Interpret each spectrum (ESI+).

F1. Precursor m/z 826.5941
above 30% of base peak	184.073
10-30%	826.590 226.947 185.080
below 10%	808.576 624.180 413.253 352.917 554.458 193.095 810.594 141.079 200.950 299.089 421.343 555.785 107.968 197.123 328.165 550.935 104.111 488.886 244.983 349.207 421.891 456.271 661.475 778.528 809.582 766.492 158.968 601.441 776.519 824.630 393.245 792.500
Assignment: Likely the lipid PC 38:4;O (C46H84NO9P, [M+H]+). Confidence 0.75. tR 8.8 min.
Peaks: m/z 158.968 CH4O7P+; m/z 184.073 C5H15NO4P+; m/z 185.080 C9H13O4+; m/z 244.983 C8H6O7P+; m/z 456.271 C20H43NO8P+; m/z 808.576 C46H83NO8P+; m/z 826.590 precursor

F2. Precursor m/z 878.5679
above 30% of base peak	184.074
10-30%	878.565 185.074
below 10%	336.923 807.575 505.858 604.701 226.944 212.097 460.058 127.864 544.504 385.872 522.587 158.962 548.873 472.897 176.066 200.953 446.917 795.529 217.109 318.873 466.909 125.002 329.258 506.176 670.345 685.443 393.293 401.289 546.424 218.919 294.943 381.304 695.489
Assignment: Likely the lipid PC 44:11;O (C52H82NO9P, [M+H-H2O]+). Confidence 0.75. tR 9.5 min.
Peaks: m/z 217.109 C10H17O5+; m/z 670.345 C37H53NO8P+; m/z 795.529 C48H76O7P+; m/z 878.565 precursor

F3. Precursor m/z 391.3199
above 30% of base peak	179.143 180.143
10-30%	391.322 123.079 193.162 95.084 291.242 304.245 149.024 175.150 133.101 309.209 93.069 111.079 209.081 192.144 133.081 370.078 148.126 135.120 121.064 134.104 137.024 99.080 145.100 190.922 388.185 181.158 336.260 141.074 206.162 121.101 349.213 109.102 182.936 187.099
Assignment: Tentative composition C25H43O3+. Confidence 0.51. tR 8.6 min.
Peaks: m/z 93.069 C7H9+; m/z 95.084 C7H11+; m/z 99.080 C6H11O+; m/z 109.102 C8H13+; m/z 111.079 C7H11O+; m/z 121.064 C8H9O+; m/z 121.101 C9H13+; m/z 123.079 C8H11O+; m/z 133.101 C10H13+; m/z 137.024 C7H5O3+; m/z 145.100 C11H13+; m/z 175.150 C13H19+; m/z 179.143 C12H19O+; m/z 181.158 C12H21O+; m/z 391.322 precursor
Ranked candidates for C25H42O3 [M+H]+: CC(C)C(O)COC1CCC2C3CC=C4CC(C)(O)CCC4(C)C3CCC12C (0.07); CCOC(C)OC1CCC2(C)C(=CCC3C2CCC2(C)C(C(C)O)CCC32)C1 (0.06); something else (0.87)

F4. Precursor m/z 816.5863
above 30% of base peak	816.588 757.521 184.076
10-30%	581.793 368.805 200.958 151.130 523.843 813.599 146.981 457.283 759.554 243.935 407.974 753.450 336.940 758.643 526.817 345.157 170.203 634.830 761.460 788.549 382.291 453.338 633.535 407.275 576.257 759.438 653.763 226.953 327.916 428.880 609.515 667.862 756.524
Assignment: Tentative composition C46H84NNaO7P+. This ion alone may not settle the call. Some main peaks are unassigned, so the spectrum may be mixed. tR 8.7 min.

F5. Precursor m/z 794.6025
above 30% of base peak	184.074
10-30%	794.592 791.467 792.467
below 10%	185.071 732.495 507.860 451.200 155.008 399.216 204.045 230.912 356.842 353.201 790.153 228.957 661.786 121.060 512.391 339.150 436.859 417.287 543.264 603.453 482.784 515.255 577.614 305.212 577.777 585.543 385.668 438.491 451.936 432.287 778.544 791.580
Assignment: Ion C46H85NO7P+, likely [M+H]+ of C46H84NO7P; structure open. Likely class: Glycerophospholipids. Confidence 0.75. tR 9.0 min.

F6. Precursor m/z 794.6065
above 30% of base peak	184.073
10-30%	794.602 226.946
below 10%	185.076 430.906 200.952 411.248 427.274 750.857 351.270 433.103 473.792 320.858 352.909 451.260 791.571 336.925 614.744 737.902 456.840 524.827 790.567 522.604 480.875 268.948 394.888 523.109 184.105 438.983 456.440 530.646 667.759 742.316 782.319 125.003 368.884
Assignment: Ion C46H85NO7P+, likely [M+H]+ of C46H84NO7P; structure open. Confidence 0.75. tR 9.3 min.
Peaks: m/z 184.073 C5H15NO4P+; m/z 451.260 C25H40O5P+; m/z 456.440 C28H58NO3+; m/z 794.602 precursor

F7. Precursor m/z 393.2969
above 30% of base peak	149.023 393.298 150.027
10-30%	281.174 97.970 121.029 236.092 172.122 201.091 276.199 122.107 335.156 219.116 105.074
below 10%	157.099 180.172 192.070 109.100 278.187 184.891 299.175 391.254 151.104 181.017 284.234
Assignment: Ion formula C22H42NaO4+; adduct and structure open. This scan alone may not settle the call. tR 9.2 min.

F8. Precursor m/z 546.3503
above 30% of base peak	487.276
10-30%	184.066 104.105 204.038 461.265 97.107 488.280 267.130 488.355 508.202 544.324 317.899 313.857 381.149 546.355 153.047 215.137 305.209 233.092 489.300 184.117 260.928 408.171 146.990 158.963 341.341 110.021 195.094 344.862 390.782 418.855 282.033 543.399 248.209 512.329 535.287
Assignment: Ion formula C26H54NNaO7P+; adduct and structure open. This scan alone may not settle the call. tR 6.9 min.

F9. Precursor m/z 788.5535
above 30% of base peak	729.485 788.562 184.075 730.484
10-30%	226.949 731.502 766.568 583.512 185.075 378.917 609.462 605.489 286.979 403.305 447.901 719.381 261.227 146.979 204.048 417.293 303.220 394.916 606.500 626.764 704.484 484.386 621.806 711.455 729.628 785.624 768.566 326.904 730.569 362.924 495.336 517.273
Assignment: A weak lead: PC O-36:5, C44H80NO7P, [M+Na]+. This ion alone may not settle the call. Confidence 0.55. tR 9.1 min.
Peaks: m/z 517.273 C27H43NaO6P+; m/z 729.485 C41H71NaO7P+; m/z 730.484 C40H70NNaO7P+; m/z 731.502 C41H73NaO7P+; m/z 788.562 precursor

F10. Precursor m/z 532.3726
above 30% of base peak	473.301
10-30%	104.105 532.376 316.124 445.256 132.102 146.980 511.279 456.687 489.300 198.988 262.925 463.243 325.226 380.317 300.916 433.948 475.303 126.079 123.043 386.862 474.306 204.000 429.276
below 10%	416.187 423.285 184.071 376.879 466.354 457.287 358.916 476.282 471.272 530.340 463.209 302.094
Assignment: A weak lead: LPC O-18:0, C26H56NO6P, [M+Na]+. This scan alone may not settle the call. Confidence 0.54. tR 7.0 min.
Peaks: m/z 104.105 C5H14NO+; m/z 132.102 C6H14NO2+; m/z 146.980 C2H5NaO4P+; m/z 423.285 C21H44O6P+; m/z 429.276 C21H43NaO5P+; m/z 473.301 C23H47NaO6P+; m/z 532.376 precursor

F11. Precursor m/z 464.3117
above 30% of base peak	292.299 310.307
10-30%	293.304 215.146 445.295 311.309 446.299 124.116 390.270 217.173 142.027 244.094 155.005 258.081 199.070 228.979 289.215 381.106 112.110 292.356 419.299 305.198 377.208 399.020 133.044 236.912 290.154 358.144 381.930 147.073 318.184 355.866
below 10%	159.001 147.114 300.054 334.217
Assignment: Tentative composition C23H47NO6P+. Confidence 0.83. tR 6.5 min.
Peaks: m/z 142.027 C2H9NO4P+; m/z 215.146 C15H19O+; m/z 244.094 C7H19NO6P+; m/z 290.154 C13H25NO4P+; m/z 292.299 C20H38N+; m/z 310.307 C20H40NO+; m/z 318.184 C15H29NO4P+; m/z 334.217 C16H33NO4P+; m/z 377.208 C18H34O6P+; m/z 446.299 C23H45NO5P+

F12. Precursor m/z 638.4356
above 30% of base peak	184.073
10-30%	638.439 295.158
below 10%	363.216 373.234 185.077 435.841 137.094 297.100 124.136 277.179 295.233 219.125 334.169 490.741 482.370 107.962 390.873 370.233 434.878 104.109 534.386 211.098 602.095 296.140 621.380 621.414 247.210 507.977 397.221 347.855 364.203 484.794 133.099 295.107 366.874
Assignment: A weak lead: PS O-26:0, C32H64NO9P, [M+H]+. This scan alone may not settle the call. Confidence 0.50. tR 6.9 min.
Peaks: m/z 137.094 C9H13O+; m/z 184.073 C5H15NO4P+; m/z 211.098 C11H15O4+; m/z 277.179 C17H25O3+; m/z 370.233 C16H37NO6P+; m/z 373.234 C16H38O7P+; m/z 534.386 C28H57NO6P+; m/z 638.439 precursor

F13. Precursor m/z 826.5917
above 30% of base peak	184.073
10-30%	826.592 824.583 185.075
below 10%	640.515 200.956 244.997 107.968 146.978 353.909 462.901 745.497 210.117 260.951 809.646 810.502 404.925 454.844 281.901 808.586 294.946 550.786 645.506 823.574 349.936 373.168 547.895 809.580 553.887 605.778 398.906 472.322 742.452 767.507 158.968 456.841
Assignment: Tentative composition C46H85NO9P+. Confidence 0.65. tR 8.8 min.
Peaks: m/z 158.968 CH4O7P+; m/z 808.586 C46H83NO8P+; m/z 826.592 precursor

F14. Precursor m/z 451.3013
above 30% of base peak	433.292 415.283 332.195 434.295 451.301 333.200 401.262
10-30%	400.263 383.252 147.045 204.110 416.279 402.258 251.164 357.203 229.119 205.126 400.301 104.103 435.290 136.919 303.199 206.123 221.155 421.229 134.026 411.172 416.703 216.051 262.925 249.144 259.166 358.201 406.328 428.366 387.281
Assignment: Ion C24H44NaO6+, likely [M+Na]+ of C24H44O6; structure open. This scan alone may not settle the call. Confidence 0.72. tR 7.2 min.
Peaks: m/z 147.045 C9H7O2+; m/z 221.155 C14H21O2+; m/z 249.144 C13H22NaO3+; m/z 259.166 C15H24NaO2+; m/z 333.200 C18H30NaO4+; m/z 433.292 C24H42NaO5+; m/z 451.301 precursor

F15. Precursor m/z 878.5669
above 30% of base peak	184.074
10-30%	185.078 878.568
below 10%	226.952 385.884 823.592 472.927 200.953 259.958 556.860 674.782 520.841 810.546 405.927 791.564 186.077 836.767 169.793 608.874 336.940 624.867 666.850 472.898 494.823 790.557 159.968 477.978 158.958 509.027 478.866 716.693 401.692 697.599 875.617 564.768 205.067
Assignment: Likely the lipid PC 44:12 (C52H80NO8P, [M+H]+). This scan alone may not settle the call. Confidence 0.74. tR 9.5 min.
Peaks: m/z 810.546 C48H77NO7P+; m/z 878.568 precursor

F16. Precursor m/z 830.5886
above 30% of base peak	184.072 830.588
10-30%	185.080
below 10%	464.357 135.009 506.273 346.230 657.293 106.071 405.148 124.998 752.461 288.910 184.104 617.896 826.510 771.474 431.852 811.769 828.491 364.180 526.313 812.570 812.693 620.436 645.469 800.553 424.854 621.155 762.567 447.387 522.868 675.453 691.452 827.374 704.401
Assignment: Tentative composition C45H85NO10P+. tR 8.2 min.
Peaks: m/z 184.072 C5H15NO4P+; m/z 185.080 C9H13O4+; m/z 447.387 C29H51O3+; m/z 464.357 C24H50NO7+; m/z 526.313 C24H49NO9P+; m/z 645.469 C32H70O10P+; m/z 675.453 C36H68O9P+; m/z 691.452 C36H68O10P+; m/z 762.567 C41H81NO9P+; m/z 812.570 C45H83NO9P+; m/z 830.588 precursor

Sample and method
Sample origin: Acropora yongei
MS platform: maXis
Study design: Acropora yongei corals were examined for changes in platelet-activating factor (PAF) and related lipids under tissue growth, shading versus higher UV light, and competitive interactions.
Extract: 70% methanol
Material: coral tissue extract
Method: C18 UPLC, positive ESI, maXis Q-TOF
Data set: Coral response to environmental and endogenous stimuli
